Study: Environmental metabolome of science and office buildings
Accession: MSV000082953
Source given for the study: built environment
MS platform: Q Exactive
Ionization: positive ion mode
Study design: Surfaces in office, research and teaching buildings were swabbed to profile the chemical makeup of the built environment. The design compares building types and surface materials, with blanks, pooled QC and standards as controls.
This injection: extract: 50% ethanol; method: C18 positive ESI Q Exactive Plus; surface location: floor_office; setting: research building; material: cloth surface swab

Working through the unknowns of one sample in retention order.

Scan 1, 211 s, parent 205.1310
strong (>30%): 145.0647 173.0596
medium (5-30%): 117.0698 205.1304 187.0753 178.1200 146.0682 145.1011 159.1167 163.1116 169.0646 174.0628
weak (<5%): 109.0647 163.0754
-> Tentative composition C10H18N2NaO+. This scan alone may not settle the call. Much of the strong signal is not assigned to this ion.

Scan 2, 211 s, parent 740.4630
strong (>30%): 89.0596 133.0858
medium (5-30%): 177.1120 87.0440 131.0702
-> [M+NH4]+ of C32H66O17, probably HO-PEG16-OH, OCCOCCOCCOCCOCCOCCOCCOCCOCCOCCOCCOCCOCCOCCOCCOCCO.
Chance of each structure for C32H66O17 [M+NH4]+: HO-PEG16-OH, OCCOCCOCCOCCOCCOCCOCCOCCOCCOCCOCCOCCOCCOCCOCCOCCO (0.84); something else (0.16)
Peak formulas, by exact mass: 87.0440 C4H7O2+; 89.0596 C4H9O2+ (*CCOCCO); 131.0702 C6H11O3+; 133.0858 C6H13O3+ (*CCOCCOCCO); 177.1120 C8H17O4+ (*CCOCCOCCOCCO)

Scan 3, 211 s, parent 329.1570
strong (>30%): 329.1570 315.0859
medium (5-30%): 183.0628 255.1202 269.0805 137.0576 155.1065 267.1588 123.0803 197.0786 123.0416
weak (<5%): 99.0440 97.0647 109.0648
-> Tentative composition C14H26NaO7+. The call may need more than this one scan.

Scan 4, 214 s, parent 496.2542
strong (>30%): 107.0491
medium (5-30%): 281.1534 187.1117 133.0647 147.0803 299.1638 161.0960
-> [M+NH4]+ of C25H34O9; a weak lead is OCC1OC(OC(CCc2ccc(O)cc2)CC(O)CCc2ccc(O)cc2)C(O)C(O)C1O or something close to it.
Chance of each structure for C25H34O9 [M+NH4]+: OCC1OC(OC(CCc2ccc(O)cc2)CC(O)CCc2ccc(O)cc2)C(O)C(O)C1O (0.52); OCC1OC(OC(CCc2ccc(O)cc2)C(O)CCCc2ccc(O)cc2)C(O)C(O)C1O (0.06); something else (0.42)
Peak formulas, by exact mass: 107.0491 C7H7O+; 133.0647 C9H9O+; 147.0803 C10H11O+; 161.0960 C11H13O+; 187.1117 C13H15O+; 299.1638 C19H23O3+

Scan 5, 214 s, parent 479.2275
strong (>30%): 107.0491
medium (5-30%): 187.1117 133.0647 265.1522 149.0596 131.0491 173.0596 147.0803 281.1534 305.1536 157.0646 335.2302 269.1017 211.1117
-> [M+H]+ of C25H34O9; a weak lead is OCC1OC(OC(CCc2ccc(O)cc2)CC(O)CCc2ccc(O)cc2)C(O)C(O)C1O or something close to it.
Chance of each structure for C25H34O9 [M+H]+: OCC1OC(OC(CCc2ccc(O)cc2)CC(O)CCc2ccc(O)cc2)C(O)C(O)C1O (0.57); OCC1OC(OC(CCCCc2ccc(O)c(O)c2)CCc2ccc(O)cc2)C(O)C(O)C1O (0.05); something else (0.38)
Peak formulas, by exact mass: 107.0491 C7H7O+; 131.0491 C9H7O+; 133.0647 C9H9O+; 147.0803 C10H11O+; 149.0596 C9H9O2+; 157.0646 C11H9O+; 173.0596 C11H9O2+; 187.1117 C13H15O+; 211.1117 C15H15O+; 269.1017 C13H17O6+; 281.1534 C19H21O2+

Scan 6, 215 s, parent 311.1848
strong (>30%): 311.1826 209.1170 123.0803
medium (5-30%): 125.0597 253.1409 293.1744 125.0960 99.0440 95.0854 109.0647 107.0855 211.0755 93.0698 292.1351
-> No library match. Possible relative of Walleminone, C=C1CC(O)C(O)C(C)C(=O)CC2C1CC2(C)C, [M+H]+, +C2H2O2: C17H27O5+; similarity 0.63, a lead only. Tentative formulas, best first: C17H27O5+ (81% of fragment height). Assuming C17H27O5+: main product ions: 293.1744 C17H25O4+, 209.1170 C12H17O3+, 125.0960 C8H13O+, 125.0597 C7H9O2+, 123.0803 C8H11O+, 109.0647 C7H9O+, 107.0855 C8H11+, 99.0440 C5H7O2+, 95.0854 C7H11+, 93.0698 C7H9+. Losses from the precursor: H2O to 293.1744.

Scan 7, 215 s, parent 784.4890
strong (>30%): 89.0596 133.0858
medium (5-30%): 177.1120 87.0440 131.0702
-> [M+NH4]+ of C34H70O18, probably HO-PEG17-OH, OCCOCCOCCOCCOCCOCCOCCOCCOCCOCCOCCOCCOCCOCCOCCOCCOCCO. Likely class: Organooxygen compounds.
Chance of each structure for C34H70O18 [M+NH4]+: HO-PEG17-OH, OCCOCCOCCOCCOCCOCCOCCOCCOCCOCCOCCOCCOCCOCCOCCOCCOCCO (0.87); something else (0.13)
Peak formulas, by exact mass: 87.0440 C4H7O2+; 89.0596 C4H9O2+ (*CCOCCO); 131.0702 C6H11O3+; 133.0858 C6H13O3+ (*CCOCCOCCO); 177.1120 C8H17O4+ (*CCOCCOCCOCCO)

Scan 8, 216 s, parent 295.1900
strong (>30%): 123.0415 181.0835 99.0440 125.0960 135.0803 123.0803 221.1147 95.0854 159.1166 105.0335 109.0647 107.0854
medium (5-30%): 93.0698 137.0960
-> C17H27O4+; most likely C17H26O4 as [M+H]+. No structure assigned.
Peak formulas, by exact mass: 93.0698 C7H9+; 95.0854 C7H11+; 99.0440 C5H7O2+; 105.0335 C7H5O+; 107.0854 C8H11+; 109.0647 C7H9O+; 123.0803 C8H11O+; 125.0960 C8H13O+; 135.0803 C9H11O+; 137.0960 C9H13O+; 159.1166 C12H15+

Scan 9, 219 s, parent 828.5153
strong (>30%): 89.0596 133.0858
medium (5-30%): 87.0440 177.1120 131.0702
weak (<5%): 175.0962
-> [M+NH4]+ of C36H74O19, probably OCCOCCOCCOCCOCCOCCOCCOCCOCCOCCOCCOCCOCCOCCOCCOCCOCCOCCO.
Chance of each structure for C36H74O19 [M+NH4]+: OCCOCCOCCOCCOCCOCCOCCOCCOCCOCCOCCOCCOCCOCCOCCOCCOCCOCCO (0.70); something else (0.30)
Peak formulas, by exact mass: 87.0440 C4H7O2+; 89.0596 C4H9O2+ (*CCOCCO); 131.0702 C6H11O3+; 133.0858 C6H13O3+ (*CCOCCOCCO); 175.0962 C8H15O4+; 177.1120 C8H17O4+ (*CCOCCOCCOCCO)

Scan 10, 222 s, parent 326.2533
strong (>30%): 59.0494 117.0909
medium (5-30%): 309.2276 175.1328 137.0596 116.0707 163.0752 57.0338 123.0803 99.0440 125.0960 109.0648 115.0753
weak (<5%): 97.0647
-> [M+NH4]+ of C15H32O6; probably PPG (5), CC(O)COC(C)COC(C)COC(C)COC(C)CO or a near isomer.
Chance of each structure for C15H32O6 [M+NH4]+: PPG (5), CC(O)COC(C)COC(C)COC(C)COC(C)CO (0.27); OCCCOCCCOCCCOCCCOCCCO (0.15); something else (0.58)
Peak formulas, by exact mass: 57.0338 C3H5O+; 59.0494 C3H7O+; 97.0647 C6H9O+; 99.0440 C5H7O2+; 109.0648 C7H9O+; 115.0753 C6H11O2+; 117.0909 C6H13O2+; 123.0803 C8H11O+; 125.0960 C8H13O+; 137.0596 C8H9O2+; 175.1328 C9H19O3+; 309.2276 C15H33O6+ (NH3 lost)

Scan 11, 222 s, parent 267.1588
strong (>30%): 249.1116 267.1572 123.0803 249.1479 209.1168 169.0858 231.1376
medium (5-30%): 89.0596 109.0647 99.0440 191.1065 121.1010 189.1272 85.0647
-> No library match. No formula scored well. Losses from the precursor: H2O to 249.1479, 2 H2O to 231.1376, C6H10O4 to 121.1010. Small ions: 123.0803 C8H11O+, 121.1010 C9H13+, 109.0647 C7H9O+, 99.0440 C5H7O2+, 89.0596 C4H9O2+, 85.0647 C5H9O+.

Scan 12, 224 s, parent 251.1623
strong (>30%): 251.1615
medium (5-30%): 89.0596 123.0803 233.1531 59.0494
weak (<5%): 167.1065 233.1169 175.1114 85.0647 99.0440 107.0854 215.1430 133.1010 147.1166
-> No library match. No formula scored well. Small ions: 147.1166 C11H15+, 133.1010 C10H13+, 123.0803 C8H11O+, 107.0854 C8H11+, 99.0440 C5H7O2+, 89.0596 C4H9O2+, 85.0647 C5H9O+, 59.0494 C3H7O+.

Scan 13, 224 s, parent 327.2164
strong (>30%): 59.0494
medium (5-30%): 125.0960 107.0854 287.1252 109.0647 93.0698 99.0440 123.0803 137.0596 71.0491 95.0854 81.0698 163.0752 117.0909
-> C18H31O5+; most likely C18H30O5 as [M+H]+. No structure assigned.
Peak formulas, by exact mass: 59.0494 C3H7O+; 71.0491 C4H7O+; 81.0698 C6H9+; 93.0698 C7H9+; 95.0854 C7H11+; 99.0440 C5H7O2+; 107.0854 C8H11+; 109.0647 C7H9O+; 117.0909 C6H13O2+; 123.0803 C8H11O+; 125.0960 C8H13O+; 137.0596 C8H9O2+; 163.0752 C10H11O2+

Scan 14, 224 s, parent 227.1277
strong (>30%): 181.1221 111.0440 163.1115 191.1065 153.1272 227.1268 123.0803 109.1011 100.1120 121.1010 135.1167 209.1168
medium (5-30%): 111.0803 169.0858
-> C12H19O4+; most likely C12H18O4 as [M+H]+. No structure assigned.
Peak formulas, by exact mass: 109.1011 C8H13+; 111.0440 C6H7O2+; 111.0803 C7H11O+; 121.1010 C9H13+; 123.0803 C8H11O+; 135.1167 C10H15+ (C2H4O4 lost); 153.1272 C10H17O+ (C2H2O3 lost); 163.1115 C11H15O+ (CH2O2 + H2O lost); 169.0858 C9H13O3+ (C3H6O lost); 181.1221 C11H17O2+ (CH2O2 lost); 191.1065 C12H15O2+ (2 H2O lost); 209.1168 C12H17O3+ (H2O lost); 227.1268 C12H19O4+ precursor

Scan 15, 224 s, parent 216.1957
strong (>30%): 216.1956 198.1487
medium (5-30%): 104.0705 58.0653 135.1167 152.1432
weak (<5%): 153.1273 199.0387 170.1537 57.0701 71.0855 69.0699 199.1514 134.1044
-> C12H26NO2+; most likely C12H25NO2 as [M+H]+. No structure assigned.
Peak formulas, by exact mass: 57.0701 C4H9+; 58.0653 C3H8N+; 69.0699 C5H9+; 71.0855 C5H11+; 104.0705 C4H10NO2+; 135.1167 C10H15+ (C2H11NO2 lost); 152.1432 C10H18N+ (C2H8O2 lost); 153.1273 C10H17O+ (C2H9NO lost); 170.1537 C10H20NO+ (C2H6O lost); 216.1956 C12H26NO2+ precursor

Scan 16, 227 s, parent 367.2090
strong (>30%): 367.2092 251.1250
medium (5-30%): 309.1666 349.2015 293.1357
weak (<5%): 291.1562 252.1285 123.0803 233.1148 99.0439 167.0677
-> Reads as magnesium adduct ion (MgC16H36O5Cl+).

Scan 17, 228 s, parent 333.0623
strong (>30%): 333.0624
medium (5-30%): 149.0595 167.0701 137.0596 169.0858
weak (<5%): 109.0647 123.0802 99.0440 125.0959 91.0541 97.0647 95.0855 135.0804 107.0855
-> [M+Na]+ of C12H14N4O4S; best candidate, uncertain: Sulfadimethoxine, COc1cc(NS(=O)(=O)c2ccc(N)cc2)nc(OC)n1. Likely class: Benzene and substituted derivatives. This ion alone may not settle the call.
Peak formulas, by exact mass: 91.0541 C7H7+; 95.0855 C7H11+; 97.0647 C6H9O+; 99.0440 C5H7O2+; 107.0855 C8H11+; 109.0647 C7H9O+; 123.0802 C8H11O+; 125.0959 C8H13O+; 135.0804 C9H11O+; 137.0596 C8H9O2+; 149.0595 C9H9O2+; 167.0701 C9H11O3+; 169.0858 C9H13O3+; 333.0624 C12H14N4NaO4S+ precursor

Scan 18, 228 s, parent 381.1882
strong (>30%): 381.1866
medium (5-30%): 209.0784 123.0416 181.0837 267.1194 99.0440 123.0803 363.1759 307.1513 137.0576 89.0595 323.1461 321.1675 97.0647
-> C18H30NaO7+; most likely C18H30O7 as [M+Na]+. No structure assigned.
Peak formulas, by exact mass: 89.0595 C4H9O2+; 97.0647 C6H9O+; 99.0440 C5H7O2+; 123.0416 C5H8NaO2+; 123.0803 C8H11O+; 137.0576 C6H10NaO2+; 181.0837 C8H14NaO3+; 209.0784 C9H14NaO4+; 267.1194 C12H20NaO5+; 307.1513 C15H24NaO5+ (C3H6O2 lost); 321.1675 C16H26NaO5+ (C2H4O2 lost); 323.1461 C15H24NaO6+ (C3H6O lost); 381.1866 C18H30NaO7+ precursor

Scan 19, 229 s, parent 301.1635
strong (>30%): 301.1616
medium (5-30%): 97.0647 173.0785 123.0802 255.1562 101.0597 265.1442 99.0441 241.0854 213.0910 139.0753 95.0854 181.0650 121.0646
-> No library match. No formula scored well. Small ions: 123.0802 C8H11O+, 121.0646 C8H9O+, 101.0597 C5H9O2+, 99.0441 C5H7O2+, 97.0647 C6H9O+, 95.0854 C7H11+.

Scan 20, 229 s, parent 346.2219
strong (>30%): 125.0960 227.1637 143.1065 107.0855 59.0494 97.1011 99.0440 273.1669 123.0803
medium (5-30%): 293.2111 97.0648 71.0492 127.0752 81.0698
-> C17H32NO6+; most likely C17H28O6 as [M+NH4]+. No structure assigned.
Peak formulas, by exact mass: 59.0494 C3H7O+; 71.0492 C4H7O+; 81.0698 C6H9+; 97.0648 C6H9O+; 97.1011 C7H13+; 99.0440 C5H7O2+; 107.0855 C8H11+; 123.0803 C8H11O+; 125.0960 C8H13O+; 127.0752 C7H11O2+; 143.1065 C8H15O2+; 227.1637 C13H23O3+

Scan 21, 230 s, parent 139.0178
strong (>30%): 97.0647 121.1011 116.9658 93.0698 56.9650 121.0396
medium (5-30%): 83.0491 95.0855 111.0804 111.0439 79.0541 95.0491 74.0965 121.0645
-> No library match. No formula scored well.

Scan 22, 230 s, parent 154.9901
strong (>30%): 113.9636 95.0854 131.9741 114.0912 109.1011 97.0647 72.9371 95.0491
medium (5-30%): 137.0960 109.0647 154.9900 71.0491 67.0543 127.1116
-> Reads as iron adduct ion (FeC4H7N2O+). This scan alone may not settle the call.

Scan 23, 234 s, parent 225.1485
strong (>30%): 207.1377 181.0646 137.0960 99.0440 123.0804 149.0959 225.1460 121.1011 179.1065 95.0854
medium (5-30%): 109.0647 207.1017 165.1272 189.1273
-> C13H21O3+; most likely C13H20O3 as [M+H]+. No structure assigned.
Peak formulas, by exact mass: 95.0854 C7H11+; 99.0440 C5H7O2+; 109.0647 C7H9O+; 121.1011 C9H13+; 123.0804 C8H11O+; 137.0960 C9H13O+ (C4H8O2 lost); 149.0959 C10H13O+ (C3H8O2 lost); 165.1272 C11H17O+ (C2H4O2 lost); 179.1065 C11H15O2+ (C2H6O lost); 189.1273 C13H17O+ (2 H2O lost); 207.1377 C13H19O2+ (H2O lost); 225.1460 C13H21O3+ precursor

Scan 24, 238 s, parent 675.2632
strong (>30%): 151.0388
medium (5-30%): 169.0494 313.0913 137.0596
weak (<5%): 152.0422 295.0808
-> [M+H]+ of C34H42O14; a weak lead is COc1cc(CC(CO)C(CO)Cc2ccc(OC3OC(COC(=O)c4ccc(O)c(OC)c4)C(O)C(O)C3O)c(OC)c2)ccc1O or something close to it.
Chance of each structure for C34H42O14 [M+H]+: COc1cc(CC(CO)C(CO)Cc2ccc(OC3OC(COC(=O)c4ccc(O)c(OC)c4)C(O)C(O)C3O)c(OC)c2)ccc1O (0.41); something else (0.59)
Peak formulas, by exact mass: 137.0596 C8H9O2+; 151.0388 C8H7O3+; 169.0494 C8H9O4+; 295.0808 C14H15O7+; 313.0913 C14H17O8+

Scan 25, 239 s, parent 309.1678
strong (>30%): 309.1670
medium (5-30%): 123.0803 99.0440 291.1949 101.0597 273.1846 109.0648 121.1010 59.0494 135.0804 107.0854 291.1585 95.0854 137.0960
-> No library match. No formula scored well. Small ions: 137.0960 C9H13O+, 135.0804 C9H11O+, 123.0803 C8H11O+, 121.1010 C9H13+, 109.0648 C7H9O+, 107.0854 C8H11+, 101.0597 C5H9O2+, 99.0440 C5H7O2+, 95.0854 C7H11+, 59.0494 C3H7O+.

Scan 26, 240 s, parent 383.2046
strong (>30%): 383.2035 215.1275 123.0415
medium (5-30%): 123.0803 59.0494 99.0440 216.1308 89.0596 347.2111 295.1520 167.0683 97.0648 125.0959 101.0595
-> Tentative composition C18H32NaO7+. This ion alone may not settle the call.
Peak formulas, by exact mass: 59.0494 C3H7O+; 89.0596 C4H9O2+; 97.0648 C6H9O+; 99.0440 C5H7O2+; 101.0595 C5H9O2+; 123.0415 C5H8NaO2+; 123.0803 C8H11O+; 125.0959 C8H13O+; 167.0683 C7H12NaO3+; 215.1275 C11H19O4+; 295.1520 C14H24NaO5+ (C4H8O2 lost); 383.2035 C18H32NaO7+ precursor

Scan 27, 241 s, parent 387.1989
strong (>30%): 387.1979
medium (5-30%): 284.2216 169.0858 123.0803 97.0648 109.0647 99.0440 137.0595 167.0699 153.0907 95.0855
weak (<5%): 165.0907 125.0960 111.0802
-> Tentative composition C17H32NaO8+. This ion alone may not settle the call.
Peak formulas, by exact mass: 95.0855 C7H11+; 97.0648 C6H9O+; 99.0440 C5H7O2+; 109.0647 C7H9O+; 111.0802 C7H11O+; 123.0803 C8H11O+; 125.0960 C8H13O+; 137.0595 C8H9O2+; 153.0907 C9H13O2+; 165.0907 C10H13O2+; 167.0699 C9H11O3+; 169.0858 C9H13O3+; 387.1979 C17H32NaO8+ precursor

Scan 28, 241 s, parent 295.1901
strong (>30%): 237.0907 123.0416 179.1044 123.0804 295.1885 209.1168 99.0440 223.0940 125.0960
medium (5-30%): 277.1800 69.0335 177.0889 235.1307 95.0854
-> Tentative composition C17H27O4+.
Chance of each structure for C17H26O4 [M+H]+: Phytuberin, CC(=O)OC(C)(C)C1CCC2(C)COC3(C)C=COC23C1 (0.14); CC(=O)OC(C)(C)C1CCC2(C)OCC3(C)C=COC32C1 (0.03); something else (0.83)
Peak formulas, by exact mass: 69.0335 C4H5O+; 95.0854 C7H11+; 99.0440 C5H7O2+; 123.0804 C8H11O+; 125.0960 C8H13O+; 209.1168 C12H17O3+ (C5H10O lost); 277.1800 C17H25O3+ (H2O lost); 295.1885 C17H27O4+ precursor

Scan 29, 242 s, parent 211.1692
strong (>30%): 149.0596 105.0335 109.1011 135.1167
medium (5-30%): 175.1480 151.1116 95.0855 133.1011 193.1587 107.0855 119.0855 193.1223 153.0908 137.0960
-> C13H23O2+; most likely C13H22O2 as [M+H]+. No structure assigned.
Peak formulas, by exact mass: 95.0855 C7H11+; 107.0855 C8H11+; 109.1011 C8H13+; 133.1011 C10H13+ (C3H10O2 lost); 135.1167 C10H15+ (C3H8O2 lost); 137.0960 C9H13O+ (C4H10O lost); 151.1116 C10H15O+ (C3H8O lost); 153.0908 C9H13O2+ (C4H10 lost); 175.1480 C13H19+ (2 H2O lost); 193.1587 C13H21O+ (H2O lost)
